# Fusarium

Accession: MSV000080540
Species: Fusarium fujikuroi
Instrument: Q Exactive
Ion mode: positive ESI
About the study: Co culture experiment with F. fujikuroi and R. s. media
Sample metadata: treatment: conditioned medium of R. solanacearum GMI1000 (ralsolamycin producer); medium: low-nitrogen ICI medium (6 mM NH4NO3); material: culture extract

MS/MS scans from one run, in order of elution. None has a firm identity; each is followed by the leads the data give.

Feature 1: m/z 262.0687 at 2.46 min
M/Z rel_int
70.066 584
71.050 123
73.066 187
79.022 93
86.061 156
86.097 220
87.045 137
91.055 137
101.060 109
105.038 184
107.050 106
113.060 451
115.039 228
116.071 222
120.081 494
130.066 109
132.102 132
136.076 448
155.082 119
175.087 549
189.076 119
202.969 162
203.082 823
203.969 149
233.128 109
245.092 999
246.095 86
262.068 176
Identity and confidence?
Fragments with one fitting formula: 130.066 C9H8N+, 120.081 C8H10N+, 116.071 C5H10NO2+, 115.039 C5H7O3+, 113.060 C6H9O2+, 107.050 C7H7O+, 101.060 C5H9O2+, 91.055 C7H7+, 87.045 C4H7O2+, 86.061 C4H8NO+, 73.066 C4H9O+, 71.050 C4H7O+, 70.066 C4H8N+.

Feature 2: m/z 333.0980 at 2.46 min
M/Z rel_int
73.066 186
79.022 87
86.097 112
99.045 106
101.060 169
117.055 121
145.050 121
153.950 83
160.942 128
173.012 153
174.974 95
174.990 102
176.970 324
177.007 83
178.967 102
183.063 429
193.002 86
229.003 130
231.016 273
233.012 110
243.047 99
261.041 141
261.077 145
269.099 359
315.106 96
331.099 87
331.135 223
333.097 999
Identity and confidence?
Fragments with one fitting formula: 117.055 C5H9O3+, 101.060 C5H9O2+, 99.045 C5H7O2+, 86.097 C5H12N+, 73.066 C4H9O+.

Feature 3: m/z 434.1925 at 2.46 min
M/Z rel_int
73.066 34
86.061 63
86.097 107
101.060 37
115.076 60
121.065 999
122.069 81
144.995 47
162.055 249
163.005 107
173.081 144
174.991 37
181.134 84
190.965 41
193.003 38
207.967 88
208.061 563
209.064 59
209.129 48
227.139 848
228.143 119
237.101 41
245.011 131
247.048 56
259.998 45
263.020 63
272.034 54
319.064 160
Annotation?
Fragments with one fitting formula: 86.097 C5H12N+, 86.061 C4H8NO+.

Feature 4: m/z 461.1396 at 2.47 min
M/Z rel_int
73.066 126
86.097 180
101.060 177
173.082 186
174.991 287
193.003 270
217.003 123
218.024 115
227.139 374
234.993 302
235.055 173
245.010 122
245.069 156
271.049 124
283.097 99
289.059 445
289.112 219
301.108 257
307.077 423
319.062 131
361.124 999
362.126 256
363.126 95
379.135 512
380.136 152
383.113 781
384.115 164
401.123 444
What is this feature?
Fragments with one fitting formula: 101.060 C5H9O2+, 86.097 C5H12N+, 73.066 C4H9O+.

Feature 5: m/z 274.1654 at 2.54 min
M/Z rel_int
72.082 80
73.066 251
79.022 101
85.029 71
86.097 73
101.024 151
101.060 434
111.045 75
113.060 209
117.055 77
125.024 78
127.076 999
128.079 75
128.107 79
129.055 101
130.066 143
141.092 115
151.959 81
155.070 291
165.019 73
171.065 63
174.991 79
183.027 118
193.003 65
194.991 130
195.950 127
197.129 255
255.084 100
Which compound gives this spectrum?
Ranked ion formulas (unconfirmed): C13H24NO5+ (66% of fragment height). Fragments with one fitting formula: 141.092 C8H13O2+, 129.055 C6H9O3+, 128.107 C7H14NO+, 127.076 C7H11O2+, 117.055 C5H9O3+, 113.060 C6H9O2+, 111.045 C6H7O2+, 101.060 C5H9O2+, 101.024 C4H5O3+, 86.097 C5H12N+, 85.029 C4H5O2+, 73.066 C4H9O+, 72.082 C4H10N+.

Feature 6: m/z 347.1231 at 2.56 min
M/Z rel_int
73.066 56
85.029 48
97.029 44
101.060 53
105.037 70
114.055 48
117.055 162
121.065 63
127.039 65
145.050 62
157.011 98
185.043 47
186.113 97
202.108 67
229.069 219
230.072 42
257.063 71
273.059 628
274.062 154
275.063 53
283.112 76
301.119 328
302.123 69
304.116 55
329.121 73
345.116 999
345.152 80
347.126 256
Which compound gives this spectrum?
Neutral losses: CH2O2 to 301.119. Fragments with one fitting formula: 127.039 C6H7O3+, 117.055 C5H9O3+, 101.060 C5H9O2+, 73.066 C4H9O+.

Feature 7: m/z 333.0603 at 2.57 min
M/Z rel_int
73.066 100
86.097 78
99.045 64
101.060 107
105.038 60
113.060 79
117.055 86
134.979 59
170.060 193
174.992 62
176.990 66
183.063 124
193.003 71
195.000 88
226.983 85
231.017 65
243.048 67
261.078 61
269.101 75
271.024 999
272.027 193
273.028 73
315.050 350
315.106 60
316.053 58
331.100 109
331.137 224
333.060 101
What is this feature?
Ranked ion formulas (unconfirmed): C16H12F2N2O2P+ (81% of fragment height). The first would be C16H11F2N2O2P as [M+H]+. Neutral losses: H2O to 315.050. Fragments with one fitting formula: 113.060 C6H9O2+, 101.060 C5H9O2+, 99.045 C5H7O2+, 86.097 C5H12N+, 73.066 C4H9O+.

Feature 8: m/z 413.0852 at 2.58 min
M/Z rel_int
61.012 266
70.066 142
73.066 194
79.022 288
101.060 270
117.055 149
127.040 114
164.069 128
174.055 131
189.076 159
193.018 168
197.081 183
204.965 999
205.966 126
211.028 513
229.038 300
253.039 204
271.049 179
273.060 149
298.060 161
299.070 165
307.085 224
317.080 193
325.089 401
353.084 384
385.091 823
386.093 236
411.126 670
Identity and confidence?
Neutral losses: CO to 385.091. Fragments with one fitting formula: 127.040 C6H7O3+, 117.055 C5H9O3+, 101.060 C5H9O2+, 73.066 C4H9O+.

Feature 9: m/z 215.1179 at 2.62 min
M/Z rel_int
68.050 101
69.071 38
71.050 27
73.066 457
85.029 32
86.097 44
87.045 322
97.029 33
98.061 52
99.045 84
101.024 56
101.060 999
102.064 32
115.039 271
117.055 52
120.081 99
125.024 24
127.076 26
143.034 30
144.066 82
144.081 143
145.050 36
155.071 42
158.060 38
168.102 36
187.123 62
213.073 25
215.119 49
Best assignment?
Tentative composition C13H15N2O+. Another ion of the same compound would help confirm this. Much of the strong signal is not assigned to this ion.

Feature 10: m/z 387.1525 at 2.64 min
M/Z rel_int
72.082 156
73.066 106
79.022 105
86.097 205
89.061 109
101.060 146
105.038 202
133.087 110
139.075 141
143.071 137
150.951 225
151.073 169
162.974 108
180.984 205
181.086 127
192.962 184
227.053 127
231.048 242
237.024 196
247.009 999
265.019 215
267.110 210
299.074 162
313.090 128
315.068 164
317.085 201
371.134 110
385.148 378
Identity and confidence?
Fragments with one fitting formula: 133.087 C6H13O3+, 101.060 C5H9O2+, 89.061 C4H9O2+, 86.097 C5H12N+, 73.066 C4H9O+, 72.082 C4H10N+.

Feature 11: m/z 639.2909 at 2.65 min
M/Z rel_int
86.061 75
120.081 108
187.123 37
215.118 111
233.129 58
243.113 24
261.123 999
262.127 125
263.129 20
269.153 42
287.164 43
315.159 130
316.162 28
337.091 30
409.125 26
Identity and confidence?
Fragments with one fitting formula: 120.081 C8H10N+, 86.061 C4H8NO+.

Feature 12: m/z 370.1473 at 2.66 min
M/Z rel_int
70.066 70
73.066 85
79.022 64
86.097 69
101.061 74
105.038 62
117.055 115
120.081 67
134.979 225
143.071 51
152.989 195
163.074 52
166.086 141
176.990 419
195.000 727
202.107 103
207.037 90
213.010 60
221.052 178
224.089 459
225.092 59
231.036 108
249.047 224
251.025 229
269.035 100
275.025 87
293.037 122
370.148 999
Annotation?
Neutral losses: C6H10O4 to 224.089. Fragments with one fitting formula: 120.081 C8H10N+, 117.055 C5H9O3+, 101.061 C5H9O2+, 86.097 C5H12N+, 73.066 C4H9O+, 70.066 C4H8N+.

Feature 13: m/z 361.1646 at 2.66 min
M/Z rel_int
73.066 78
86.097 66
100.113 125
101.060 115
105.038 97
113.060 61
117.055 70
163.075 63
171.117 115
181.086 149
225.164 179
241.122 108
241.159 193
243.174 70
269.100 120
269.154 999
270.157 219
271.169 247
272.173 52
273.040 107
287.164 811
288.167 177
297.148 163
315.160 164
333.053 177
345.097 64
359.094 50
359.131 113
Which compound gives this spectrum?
C20H25O6+; most likely C20H24O6 as [M+H]+. No structure assigned. Estimated probability 0.89.
Peaks:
315.160: C19H23O4+ loss of CH2O2
297.148: C19H21O3+ loss of CH2O2 + H2O
287.164: C18H23O3+ loss of C2H2O3
271.169: C18H23O2+ loss of C2H2O4
269.154: C18H21O2+ loss of C2H4O4
243.174: C17H23O+
241.159: C17H21O+
241.122: C16H17O2+
225.164: C17H21+
181.086: C10H13O3+
171.117: C13H15+
163.075: C10H11O2+
117.055: C5H9O3+
113.060: C6H9O2+
101.060: C5H9O2+
73.066: C4H9O+

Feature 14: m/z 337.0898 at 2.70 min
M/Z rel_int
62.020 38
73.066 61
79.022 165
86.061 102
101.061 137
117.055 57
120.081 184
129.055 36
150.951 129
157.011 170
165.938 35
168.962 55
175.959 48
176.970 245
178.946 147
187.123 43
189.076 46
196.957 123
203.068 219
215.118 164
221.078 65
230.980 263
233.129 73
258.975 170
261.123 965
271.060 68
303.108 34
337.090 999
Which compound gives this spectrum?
Likely calcium adduct ion: CaC14H21N2O3S+. Estimated probability 0.57.

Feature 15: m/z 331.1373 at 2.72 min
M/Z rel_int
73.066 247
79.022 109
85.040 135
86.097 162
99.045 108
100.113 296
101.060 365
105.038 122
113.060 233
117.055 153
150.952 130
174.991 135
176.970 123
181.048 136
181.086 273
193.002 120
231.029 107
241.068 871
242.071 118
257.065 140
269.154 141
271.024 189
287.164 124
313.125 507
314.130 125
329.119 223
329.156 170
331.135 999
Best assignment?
Fragments with one fitting formula: 117.055 C5H9O3+, 113.060 C6H9O2+, 101.060 C5H9O2+, 100.113 C6H14N+, 99.045 C5H7O2+, 86.097 C5H12N+, 85.040 C3H5N2O+, 73.066 C4H9O+.
